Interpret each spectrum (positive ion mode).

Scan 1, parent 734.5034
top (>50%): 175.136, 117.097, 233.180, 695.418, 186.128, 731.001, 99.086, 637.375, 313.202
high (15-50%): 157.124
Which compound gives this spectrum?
Small ions: 157.124 C9H17O2+. RT = 8.4 min

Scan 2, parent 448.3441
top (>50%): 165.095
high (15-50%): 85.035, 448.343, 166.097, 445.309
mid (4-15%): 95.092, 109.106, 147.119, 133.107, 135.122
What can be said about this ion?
Best ion formula, uncertain: C27H46NO4+. A better scan would help confirm this. Much of the strong signal is not assigned to this ion. RT = 6.7 min

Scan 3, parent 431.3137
top (>50%): 145.066 [C10H9O+]
high (15-50%): 106.055, 280.267 [C18H34NO+], 251.239 [C17H31O+], 116.039, 135.121, 395.288
mid (4-15%): 109.107, 326.272 [C19H36NO3+], 233.231
Annotation?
Tentatively N-3-hydroxy-13-methyl-hexadecanoyl glycyl-serine, CC(C)CCCCCCCCCCCC(O)CC(=O)NCC(=O)NC(CO)C(=O)O or a related isomer (C22H42N2O6, [M+H]+). Estimated probability 0.61. RT = 6.7 min.
Ranked candidates for C22H42N2O6 [M+H]+: 0.61 N-3-hydroxy-13-methyl-hexadecanoyl glycyl-serine, CC(C)CCCCCCCCCCCC(O)CC(=O)NCC(=O)NC(CO)C(=O)O | 0.04 CCCCCCCCCCCCCCC(O)CC(=O)NCC(=O)NC(CO)C(=O)O (in silico) | 0.35 none of these

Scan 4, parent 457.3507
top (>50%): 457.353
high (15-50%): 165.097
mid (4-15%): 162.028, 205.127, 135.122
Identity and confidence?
Best ion formula, uncertain: C26H49O6+. A better scan would help confirm this. RT = 8.0 min

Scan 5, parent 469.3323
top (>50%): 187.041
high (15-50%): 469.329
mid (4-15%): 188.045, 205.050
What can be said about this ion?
Best ion formula, uncertain: C28H46NaO4+. This ion alone may not settle the call. Much of the strong signal is not assigned to this ion. RT = 8.4 min

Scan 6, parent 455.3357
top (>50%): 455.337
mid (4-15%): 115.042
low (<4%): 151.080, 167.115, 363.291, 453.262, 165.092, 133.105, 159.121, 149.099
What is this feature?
Best ion formula, uncertain: C24H48NaO6+. A better scan would help confirm this. RT = 7.3 min

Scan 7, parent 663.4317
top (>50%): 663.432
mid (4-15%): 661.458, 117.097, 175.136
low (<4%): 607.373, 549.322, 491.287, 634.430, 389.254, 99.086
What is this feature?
Mass differences fit C4H8 to 607.373. RT = 8.2 min

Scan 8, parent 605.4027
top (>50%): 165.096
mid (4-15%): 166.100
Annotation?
Best ion formula, uncertain: C35H57O8+. A better scan would help confirm this. RT = 7.5 min

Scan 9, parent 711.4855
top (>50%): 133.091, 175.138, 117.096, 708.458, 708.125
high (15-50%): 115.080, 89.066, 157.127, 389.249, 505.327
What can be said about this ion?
Unassigned. RT = 9.3 min

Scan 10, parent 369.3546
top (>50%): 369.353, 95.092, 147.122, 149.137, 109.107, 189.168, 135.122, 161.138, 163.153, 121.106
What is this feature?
Best ion formula, uncertain: C27H45+. Much of the strong signal is not assigned to this ion. RT = 6.8 min

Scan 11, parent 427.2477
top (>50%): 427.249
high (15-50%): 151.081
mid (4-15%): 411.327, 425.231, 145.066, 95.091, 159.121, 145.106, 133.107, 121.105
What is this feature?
Best ion formula, uncertain: C24H36NaO5+. A better scan would help confirm this. RT = 6.6 min

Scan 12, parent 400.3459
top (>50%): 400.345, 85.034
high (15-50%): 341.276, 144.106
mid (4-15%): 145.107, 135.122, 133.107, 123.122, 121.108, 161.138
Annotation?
Best ion formula, uncertain: C23H46NO4+. Much of the strong signal is not assigned to this ion. RT = 6.9 min

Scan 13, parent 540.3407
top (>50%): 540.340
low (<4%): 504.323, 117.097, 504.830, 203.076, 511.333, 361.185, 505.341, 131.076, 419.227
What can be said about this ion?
Mass differences fit 2 H2O to 504.323. RT = 7.1 min

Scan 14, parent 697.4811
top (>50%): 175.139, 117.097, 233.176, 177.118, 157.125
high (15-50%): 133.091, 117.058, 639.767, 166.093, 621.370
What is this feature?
Unknown. RT = 8.6 min

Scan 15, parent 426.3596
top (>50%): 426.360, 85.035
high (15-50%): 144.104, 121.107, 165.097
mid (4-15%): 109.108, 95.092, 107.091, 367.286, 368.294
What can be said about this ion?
Best ion formula, uncertain: C25H48NO4+. Much of the strong signal is not assigned to this ion. RT = 7.1 min

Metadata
Sample origin: Mus musculus
MS platform: impact
Time: day 0 post-infection
Material: feces
Infection phase: pre
Health: healthy
Treatment: uninfected control
Method: LC-MS C18 positive ESI, maXis Impact
Extract: 50% methanol
Latitude and longitude as deposited: 32.84 N, 117.26 W
